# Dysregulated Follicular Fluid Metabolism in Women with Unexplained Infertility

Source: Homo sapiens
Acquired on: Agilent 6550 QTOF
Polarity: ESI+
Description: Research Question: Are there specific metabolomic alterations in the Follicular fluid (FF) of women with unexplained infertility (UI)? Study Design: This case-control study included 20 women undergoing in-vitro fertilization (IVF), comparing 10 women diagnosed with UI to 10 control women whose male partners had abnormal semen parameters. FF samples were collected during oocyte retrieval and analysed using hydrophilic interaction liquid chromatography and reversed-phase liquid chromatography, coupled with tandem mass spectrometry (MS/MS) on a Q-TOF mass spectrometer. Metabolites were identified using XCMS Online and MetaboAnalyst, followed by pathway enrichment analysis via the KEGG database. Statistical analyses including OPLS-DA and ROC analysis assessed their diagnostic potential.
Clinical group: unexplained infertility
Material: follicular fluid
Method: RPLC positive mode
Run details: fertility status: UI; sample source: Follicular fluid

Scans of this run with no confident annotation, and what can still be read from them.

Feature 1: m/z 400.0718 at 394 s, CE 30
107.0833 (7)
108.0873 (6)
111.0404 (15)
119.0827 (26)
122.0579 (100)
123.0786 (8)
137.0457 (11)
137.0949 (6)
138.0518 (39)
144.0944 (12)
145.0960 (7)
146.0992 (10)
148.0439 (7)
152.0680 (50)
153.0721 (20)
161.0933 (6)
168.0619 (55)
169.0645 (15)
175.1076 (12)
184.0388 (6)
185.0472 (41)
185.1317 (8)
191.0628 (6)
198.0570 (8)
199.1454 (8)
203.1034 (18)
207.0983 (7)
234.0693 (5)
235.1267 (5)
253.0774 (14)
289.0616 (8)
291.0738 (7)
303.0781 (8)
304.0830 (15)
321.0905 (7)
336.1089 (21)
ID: Ranked ion formulas (unconfirmed): C14H18N5O5S2+, score 0.55. Top candidate: [M+H]+ of C14H17N5O5S2. Under C14H18N5O5S2+: assigned ions: 336.1089 C14H18N5O3S+, 304.0830 C13H14N5O2S+, 291.0738 C9H15N4O5S+, 198.0570 C9H12NO2S+, 191.0628 C10H11N2S+, 145.0960 C6H13N2O2+, 137.0949 C9H13O+, 123.0786 C8H11O+. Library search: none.

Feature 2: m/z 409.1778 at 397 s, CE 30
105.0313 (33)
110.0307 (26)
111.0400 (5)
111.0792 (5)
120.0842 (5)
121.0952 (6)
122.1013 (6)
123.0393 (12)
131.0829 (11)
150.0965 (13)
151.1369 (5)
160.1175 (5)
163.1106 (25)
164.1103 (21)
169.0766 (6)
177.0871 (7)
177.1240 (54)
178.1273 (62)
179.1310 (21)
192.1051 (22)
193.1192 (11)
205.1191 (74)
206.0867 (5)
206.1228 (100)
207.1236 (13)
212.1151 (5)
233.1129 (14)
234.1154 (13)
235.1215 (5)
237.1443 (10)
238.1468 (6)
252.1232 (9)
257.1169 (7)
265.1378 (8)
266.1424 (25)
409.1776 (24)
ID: Low-mass fragments fit 163.1106 C11H15O+, 121.0952 C4H13N2O2+. No formula scored well. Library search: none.

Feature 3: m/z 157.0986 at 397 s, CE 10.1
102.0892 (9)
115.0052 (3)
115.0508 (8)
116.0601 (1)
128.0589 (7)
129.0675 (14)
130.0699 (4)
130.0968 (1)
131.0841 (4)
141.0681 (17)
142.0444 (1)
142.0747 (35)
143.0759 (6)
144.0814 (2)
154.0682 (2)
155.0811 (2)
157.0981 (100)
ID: Best ion formula, uncertain: C10H14Na+. This ion alone may not settle the call.
